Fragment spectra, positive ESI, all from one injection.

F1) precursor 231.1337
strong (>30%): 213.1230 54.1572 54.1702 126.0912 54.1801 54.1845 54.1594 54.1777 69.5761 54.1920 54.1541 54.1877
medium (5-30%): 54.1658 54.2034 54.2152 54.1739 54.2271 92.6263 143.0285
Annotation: Likely formula C10H18N2O4 ([M+H]+, ion C10H19N2O4+). Much of the strong signal is not assigned to this ion. Elutes at 2.3 min.

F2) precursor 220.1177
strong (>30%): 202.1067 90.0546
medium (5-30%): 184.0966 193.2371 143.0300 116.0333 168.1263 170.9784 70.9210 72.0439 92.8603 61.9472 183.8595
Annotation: Likely pantothenic acid, CC(C)(CO)C(O)C(=O)NCCC(=O)O (C9H17NO5, [M+H]+). Confidence 0.77. Elutes at 2.7 min.
Chance of each structure for C9H17NO5 [M+H]+: pantothenic acid, CC(C)(CO)C(O)C(=O)NCCC(=O)O 77%; CC(C)(CO)C(O)C(=O)OCCC(N)=O 3%; something else 20%
Peak formulas, by exact mass: 72.0439 = C3H6NO+ (loss of C6H12O4); 90.0546 = C3H8NO2+ (loss of C6H10O3); 116.0333 = C4H6NO3+ from *C(=O)NCCC(=O)O; 184.0966 = C9H14NO3+ (loss of 2 H2O); 202.1067 = C9H16NO4+ (loss of H2O)

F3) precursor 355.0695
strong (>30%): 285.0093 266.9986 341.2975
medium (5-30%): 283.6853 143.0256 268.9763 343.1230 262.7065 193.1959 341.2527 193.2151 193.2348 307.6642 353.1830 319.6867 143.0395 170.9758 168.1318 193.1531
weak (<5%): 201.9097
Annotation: Likely siloxane background ion. A better scan would help confirm this. Confidence 0.93. Elutes at 2.7 min.

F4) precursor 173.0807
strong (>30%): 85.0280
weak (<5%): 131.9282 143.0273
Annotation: Likely formula C8H12O4 ([M+H]+, ion C8H13O4+). Confidence 0.88. Elutes at 2.8 min.
Peak formulas, by exact mass: 85.0280 = C4H5O2+ (loss of C4H8O2)

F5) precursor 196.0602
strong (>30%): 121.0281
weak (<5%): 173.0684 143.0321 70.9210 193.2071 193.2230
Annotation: Composition C9H10NO4+; not identified further. A better scan would help confirm this. Confidence 0.98. Elutes at 3.2 min.
Peak formulas, by exact mass: 121.0281 = C7H5O2+ (loss of C2H5NO2)

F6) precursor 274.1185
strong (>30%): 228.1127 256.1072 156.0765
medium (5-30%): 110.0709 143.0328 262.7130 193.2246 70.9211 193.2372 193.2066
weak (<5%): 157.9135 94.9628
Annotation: Tentatively O=C(Cc1ccccc1)NC(Cc1cnc[nH]1)C(=O)O or a related isomer (C14H15N3O3, [M+H]+). Class: Carboxylic acids and derivatives. Confidence 0.56. Elutes at 3.3 min.
Chance of each structure for C14H15N3O3 [M+H]+: O=C(Cc1ccccc1)NC(Cc1cnc[nH]1)C(=O)O 15%; something else 85%
Peak formulas, by exact mass: 110.0709 = C5H8N3+ (loss of C9H8O3); 156.0765 = C6H10N3O2+ (loss of C8H6O); 228.1127 = C13H14N3O+ (loss of CH2O2); 256.1072 = C14H14N3O2+ (loss of H2O)

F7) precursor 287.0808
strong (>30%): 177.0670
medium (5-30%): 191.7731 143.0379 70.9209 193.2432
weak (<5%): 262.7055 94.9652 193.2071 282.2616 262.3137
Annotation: Best ion formula, uncertain: C9H21O6P2+. A better scan would help confirm this. Confidence 0.72. Elutes at 3.4 min.
Chance of each structure for C9H20O6P2 [M+H]+: CCC1(COP(C)(=O)OC)COP(C)(=O)OC1 24%; something else 76%
Peak formulas, by exact mass: 177.0670 = C7H14O3P+ (loss of C2H7O3P)

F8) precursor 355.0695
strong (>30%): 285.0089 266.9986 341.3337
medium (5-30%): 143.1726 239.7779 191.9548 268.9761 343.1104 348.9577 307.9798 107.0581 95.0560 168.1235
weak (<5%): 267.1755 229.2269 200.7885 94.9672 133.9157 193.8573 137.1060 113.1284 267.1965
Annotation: Likely siloxane background ion. A better scan would help confirm this. Confidence 0.93. Elutes at 3.5 min.

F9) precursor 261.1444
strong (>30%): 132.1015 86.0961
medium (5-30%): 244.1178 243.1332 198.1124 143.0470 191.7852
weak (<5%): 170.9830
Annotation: Tentatively 2-[[(4S)-4-amino-4-carboxybutanoyl]amino]hexanoic acid, CCCCC(NC(=O)CCC(N)C(=O)O)C(=O)O or a related isomer (C11H20N2O5, [M+H]+). Class: Carboxylic acids and derivatives. Confidence 0.53. Elutes at 3.8 min.
Peak formulas, by exact mass: 86.0961 = C5H12N+ (loss of C6H9NO5); 132.1015 = C6H14NO2+ (loss of C5H7NO3); 198.1124 = C10H16NO3+ (loss of CH5NO2); 243.1332 = C11H19N2O4+ (loss of H2O); 244.1178 = C11H18NO5+ (loss of NH3)

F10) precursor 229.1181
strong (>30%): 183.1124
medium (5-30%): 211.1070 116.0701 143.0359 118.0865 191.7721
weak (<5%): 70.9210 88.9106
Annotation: Tentatively Pyroglutamylvaline, CC(C)C(NC(=O)C1CCC(=O)N1)C(=O)O or a related isomer (C10H16N2O4, [M+H]+). Class: Carboxylic acids and derivatives. Confidence 0.51. Elutes at 3.9 min.
Chance of each structure for C10H16N2O4 [M+H]+: Pyroglutamylvaline, CC(C)C(NC(=O)C1CCC(=O)N1)C(=O)O 31%; 3-(3,6-dioxo-5-propan-2-ylpiperazin-2-yl)propanoic acid, CC(C)C1NC(=O)C(CCC(=O)O)NC1=O 11%; something else 58%
Peak formulas, by exact mass: 116.0701 = C5H10NO2+ (loss of C5H7NO2); 118.0865 = C5H12NO2+ (loss of C5H5NO2); 183.1124 = C9H15N2O2+ (loss of CH2O2); 211.1070 = C10H15N2O3+ (loss of H2O)

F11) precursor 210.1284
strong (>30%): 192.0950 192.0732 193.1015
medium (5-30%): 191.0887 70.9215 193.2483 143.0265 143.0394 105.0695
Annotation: Losses from the precursor: NH3 to 193.1015. Elutes at 4.0 min.

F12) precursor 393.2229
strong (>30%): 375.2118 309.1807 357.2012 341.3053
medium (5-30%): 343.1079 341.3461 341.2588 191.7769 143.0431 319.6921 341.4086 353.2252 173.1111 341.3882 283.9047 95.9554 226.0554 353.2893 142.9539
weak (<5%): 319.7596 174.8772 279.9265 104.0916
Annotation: Ranked ion formulas (unconfirmed): C17H33N2O8+ (score 0.80, explains 39%). The first would be C17H32N2O8 as [M+H]+. Assuming C17H33N2O8+: assigned ions: 375.2118 C17H31N2O7+, 357.2012 C17H29N2O6+, 309.1807 C16H25N2O4+, 226.0554 C6H12NO8+. Losses from the precursor: H2O to 375.2118, 2 H2O to 357.2012. Elutes at 4.1 min.

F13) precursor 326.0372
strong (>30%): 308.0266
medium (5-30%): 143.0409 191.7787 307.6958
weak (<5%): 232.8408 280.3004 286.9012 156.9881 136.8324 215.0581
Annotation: Likely Urothion, CSc1c(C(O)CO)sc2nc3nc(N)[nH]c(=O)c3nc12 (C11H11N5O3S2, [M+H]+). Confidence 0.70. Elutes at 4.1 min.
Chance of each structure for C11H11N5O3S2 [M+H]+: Urothion, CSc1c(C(O)CO)sc2nc3nc(N)[nH]c(=O)c3nc12 70%; something else 30%
Peak formulas, by exact mass: 308.0266 = C11H10N5O2S2+ (loss of H2O)

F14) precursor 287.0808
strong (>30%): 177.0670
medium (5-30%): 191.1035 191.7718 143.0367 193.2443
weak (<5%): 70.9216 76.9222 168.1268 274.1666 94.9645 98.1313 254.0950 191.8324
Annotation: Best ion formula, uncertain: C9H21O6P2+. A better scan would help confirm this. Confidence 0.72. Elutes at 4.2 min.
Chance of each structure for C9H20O6P2 [M+H]+: CCC1(COP(C)(=O)OC)COP(C)(=O)OC1 32%; something else 68%
Peak formulas, by exact mass: 177.0670 = C7H14O3P+ (loss of C2H7O3P)

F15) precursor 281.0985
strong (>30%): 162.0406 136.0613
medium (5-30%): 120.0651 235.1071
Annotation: [M+H]+ of C10H12N6O4; best candidate, uncertain: 3-hydroxy-2-(7H-purin-6-ylcarbamoylamino)butanoic acid, CC(O)C(NC(=O)Nc1ncnc2nc[nH]c12)C(=O)O. Confidence 0.65. Elutes at 4.3 min.
Chance of each structure for C10H12N6O4 [M+H]+: 3-hydroxy-2-(7H-purin-6-ylcarbamoylamino)butanoic acid, CC(O)C(NC(=O)Nc1ncnc2nc[nH]c12)C(=O)O 65%; something else 35%
Peak formulas, by exact mass: 120.0651 = C4H10NO3+ (loss of C6H3N5O); 136.0613 = C5H6N5+ (loss of C5H7NO4); 162.0406 = C6H4N5O+ (loss of C4H9NO3)

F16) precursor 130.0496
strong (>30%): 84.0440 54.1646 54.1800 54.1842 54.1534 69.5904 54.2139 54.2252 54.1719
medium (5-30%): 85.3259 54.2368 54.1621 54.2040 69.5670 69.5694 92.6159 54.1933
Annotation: Composition C5H8NO3+; not identified further. A better scan would help confirm this. Much of the strong signal is not assigned to this ion. Elutes at 4.5 min.

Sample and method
Source: Homo sapiens
Mass spectrometer: LTQ Orbitrap
Study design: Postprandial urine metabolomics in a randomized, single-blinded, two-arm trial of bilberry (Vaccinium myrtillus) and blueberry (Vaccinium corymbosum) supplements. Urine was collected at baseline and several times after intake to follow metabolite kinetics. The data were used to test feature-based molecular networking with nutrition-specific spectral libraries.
Method: positive ionization, DDA, LTQ Orbitrap
Material: urine
Treatment: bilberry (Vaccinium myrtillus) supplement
Time: 360 min
Study: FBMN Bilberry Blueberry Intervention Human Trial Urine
